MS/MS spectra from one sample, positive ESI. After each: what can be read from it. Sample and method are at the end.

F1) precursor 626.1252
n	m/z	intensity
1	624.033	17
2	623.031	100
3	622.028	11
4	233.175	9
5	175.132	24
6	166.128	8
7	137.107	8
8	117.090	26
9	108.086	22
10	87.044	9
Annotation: Low-mass fragments fit 137.107 C8H13N2+, 87.044 C4H7O2+. Retention 564 s.

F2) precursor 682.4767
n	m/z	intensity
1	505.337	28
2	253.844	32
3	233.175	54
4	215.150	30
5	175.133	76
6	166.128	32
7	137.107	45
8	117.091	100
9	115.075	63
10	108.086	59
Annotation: Low-mass fragments fit 137.107 C8H13N2+, 115.075 C6H11O2+. Retention 564 s.

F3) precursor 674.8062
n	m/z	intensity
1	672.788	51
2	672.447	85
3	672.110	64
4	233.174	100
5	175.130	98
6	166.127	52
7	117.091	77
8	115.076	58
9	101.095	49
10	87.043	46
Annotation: Low-mass fragments fit 117.091 C6H13O2+, 115.076 C6H11O2+, 87.043 C4H7O2+. Retention 565 s.

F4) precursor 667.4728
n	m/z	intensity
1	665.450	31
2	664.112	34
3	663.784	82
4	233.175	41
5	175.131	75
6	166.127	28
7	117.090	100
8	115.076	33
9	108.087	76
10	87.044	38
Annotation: Low-mass fragments fit 115.076 C6H11O2+, 87.044 C4H7O2+. Retention 565 s.

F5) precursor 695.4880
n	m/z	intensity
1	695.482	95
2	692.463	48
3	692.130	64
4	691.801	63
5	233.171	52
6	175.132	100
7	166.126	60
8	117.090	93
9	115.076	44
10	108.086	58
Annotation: Low-mass fragments fit 115.076 C6H11O2+. Retention 566 s.

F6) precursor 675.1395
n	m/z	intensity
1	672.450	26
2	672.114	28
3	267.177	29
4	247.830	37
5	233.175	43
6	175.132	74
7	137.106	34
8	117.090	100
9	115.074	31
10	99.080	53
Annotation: Low-mass fragments fit 99.080 C6H11O+. Retention 567 s.

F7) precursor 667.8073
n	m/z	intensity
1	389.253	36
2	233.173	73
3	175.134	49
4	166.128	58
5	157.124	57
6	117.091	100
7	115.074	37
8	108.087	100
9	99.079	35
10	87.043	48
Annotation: Low-mass fragments fit 117.091 C6H13O2+. Retention 567 s.

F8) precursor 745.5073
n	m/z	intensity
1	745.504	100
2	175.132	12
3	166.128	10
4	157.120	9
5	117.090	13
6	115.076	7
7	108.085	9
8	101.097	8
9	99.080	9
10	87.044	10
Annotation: Low-mass fragments fit 115.076 C6H11O2+, 87.044 C4H7O2+. Retention 568 s.

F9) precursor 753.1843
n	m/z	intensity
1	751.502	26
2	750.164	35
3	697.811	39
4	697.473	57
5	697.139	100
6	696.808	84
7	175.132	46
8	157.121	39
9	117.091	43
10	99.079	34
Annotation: Low-mass fragments fit 117.091 C6H13O2+. Retention 569 s.

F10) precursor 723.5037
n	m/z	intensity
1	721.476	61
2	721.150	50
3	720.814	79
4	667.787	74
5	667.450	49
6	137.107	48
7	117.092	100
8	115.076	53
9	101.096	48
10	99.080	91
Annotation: Low-mass fragments fit 117.092 C6H13O2+, 115.076 C6H11O2+, 99.080 C6H11O+. Retention 570 s.

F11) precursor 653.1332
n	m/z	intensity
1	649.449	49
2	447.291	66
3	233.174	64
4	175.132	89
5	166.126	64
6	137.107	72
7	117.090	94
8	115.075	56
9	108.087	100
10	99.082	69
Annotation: Low-mass fragments fit 137.107 C8H13N2+. Retention 570 s.

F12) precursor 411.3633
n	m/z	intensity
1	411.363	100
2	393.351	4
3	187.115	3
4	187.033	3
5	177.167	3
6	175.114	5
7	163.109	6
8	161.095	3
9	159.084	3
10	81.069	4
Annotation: Ion formula probably C29H47O+. A better scan would help confirm this. Retention 571 s.

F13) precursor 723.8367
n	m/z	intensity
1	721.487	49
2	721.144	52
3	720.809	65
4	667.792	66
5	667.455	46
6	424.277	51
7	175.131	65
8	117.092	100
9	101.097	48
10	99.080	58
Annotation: Low-mass fragments fit 99.080 C6H11O+. Retention 571 s.

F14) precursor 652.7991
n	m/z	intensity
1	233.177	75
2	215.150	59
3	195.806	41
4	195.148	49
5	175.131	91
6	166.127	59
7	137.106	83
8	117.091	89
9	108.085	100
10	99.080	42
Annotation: Low-mass fragments fit 117.091 C6H13O2+. Retention 571 s.

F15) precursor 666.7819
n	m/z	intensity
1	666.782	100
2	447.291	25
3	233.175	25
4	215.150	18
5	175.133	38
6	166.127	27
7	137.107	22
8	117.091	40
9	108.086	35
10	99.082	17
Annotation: Low-mass fragments fit 137.107 C8H13N2+, 117.091 C6H13O2+. Retention 572 s.

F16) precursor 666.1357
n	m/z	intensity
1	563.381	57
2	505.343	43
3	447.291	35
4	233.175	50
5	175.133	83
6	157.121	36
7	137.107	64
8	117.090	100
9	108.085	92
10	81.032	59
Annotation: Low-mass fragments fit 137.107 C8H13N2+. Retention 573 s.

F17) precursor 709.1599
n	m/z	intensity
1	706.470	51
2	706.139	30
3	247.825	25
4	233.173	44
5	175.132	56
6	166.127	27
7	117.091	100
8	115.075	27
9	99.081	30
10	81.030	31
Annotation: Ion formula probably C31H33O19+. Retention 576 s.

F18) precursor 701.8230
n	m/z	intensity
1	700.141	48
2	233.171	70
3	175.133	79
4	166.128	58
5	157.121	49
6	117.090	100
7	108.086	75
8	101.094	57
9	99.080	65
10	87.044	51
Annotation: Low-mass fragments fit 87.044 C4H7O2+. Retention 576 s.

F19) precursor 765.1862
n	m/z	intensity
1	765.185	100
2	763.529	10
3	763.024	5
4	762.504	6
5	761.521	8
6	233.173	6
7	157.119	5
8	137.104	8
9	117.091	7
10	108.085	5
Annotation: Ion formula probably C32H38NaO20+. A better scan would help confirm this. Retention 578 s.

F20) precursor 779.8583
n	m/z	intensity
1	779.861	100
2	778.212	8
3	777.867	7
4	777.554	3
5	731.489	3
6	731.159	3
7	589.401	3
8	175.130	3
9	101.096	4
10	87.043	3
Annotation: Low-mass fragments fit 101.096 C6H13O+. Retention 578 s.

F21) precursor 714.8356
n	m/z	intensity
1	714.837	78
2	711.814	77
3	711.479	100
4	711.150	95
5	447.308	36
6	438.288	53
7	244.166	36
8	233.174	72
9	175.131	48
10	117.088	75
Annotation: No confident match or formula. Retention 580 s.

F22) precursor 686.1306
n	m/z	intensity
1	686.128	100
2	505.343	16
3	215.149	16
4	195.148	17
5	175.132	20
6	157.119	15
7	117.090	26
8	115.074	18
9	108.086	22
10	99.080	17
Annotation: Low-mass fragments fit 99.080 C6H11O+. Retention 583 s.

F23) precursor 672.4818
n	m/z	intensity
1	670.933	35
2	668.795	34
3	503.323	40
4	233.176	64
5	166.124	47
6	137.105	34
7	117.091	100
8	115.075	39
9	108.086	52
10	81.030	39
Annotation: Low-mass fragments fit 115.075 C6H11O2+. Retention 584 s.

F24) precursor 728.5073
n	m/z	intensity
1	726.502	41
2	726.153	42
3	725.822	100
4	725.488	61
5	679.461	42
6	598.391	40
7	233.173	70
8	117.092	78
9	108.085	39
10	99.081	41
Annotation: Low-mass fragments fit 99.081 C6H11O+. Retention 588 s.

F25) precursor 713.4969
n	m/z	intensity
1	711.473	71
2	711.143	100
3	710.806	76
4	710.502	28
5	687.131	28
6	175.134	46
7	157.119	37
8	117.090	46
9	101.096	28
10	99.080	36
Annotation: Low-mass fragments fit 101.096 C6H13O+, 99.080 C6H11O+. Retention 589 s.

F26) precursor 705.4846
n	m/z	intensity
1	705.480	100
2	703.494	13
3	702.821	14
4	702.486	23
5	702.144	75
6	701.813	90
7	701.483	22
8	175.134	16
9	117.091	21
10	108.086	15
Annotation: Low-mass fragments fit 117.091 C6H13O2+. Retention 593 s.

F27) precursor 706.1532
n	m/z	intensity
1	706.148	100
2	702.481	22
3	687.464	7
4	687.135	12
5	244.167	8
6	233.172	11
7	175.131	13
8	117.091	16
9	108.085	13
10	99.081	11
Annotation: Low-mass fragments fit 99.081 C6H11O+. Retention 594 s.

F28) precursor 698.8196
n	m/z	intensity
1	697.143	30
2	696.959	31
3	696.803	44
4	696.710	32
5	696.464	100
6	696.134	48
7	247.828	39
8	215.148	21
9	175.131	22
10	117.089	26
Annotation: Unknown. Retention 595 s.

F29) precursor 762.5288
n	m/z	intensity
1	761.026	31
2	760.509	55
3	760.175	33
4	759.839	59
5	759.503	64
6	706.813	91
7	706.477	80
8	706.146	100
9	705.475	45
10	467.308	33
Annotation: Ion formula probably C40H77NO10P+. A better scan would help confirm this. Much of the strong signal is not assigned to this ion. Retention 597 s.

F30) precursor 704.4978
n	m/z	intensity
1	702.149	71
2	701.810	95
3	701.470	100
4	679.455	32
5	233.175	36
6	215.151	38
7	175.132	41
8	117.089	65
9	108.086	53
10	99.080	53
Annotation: No confident match or formula. Retention 597 s.
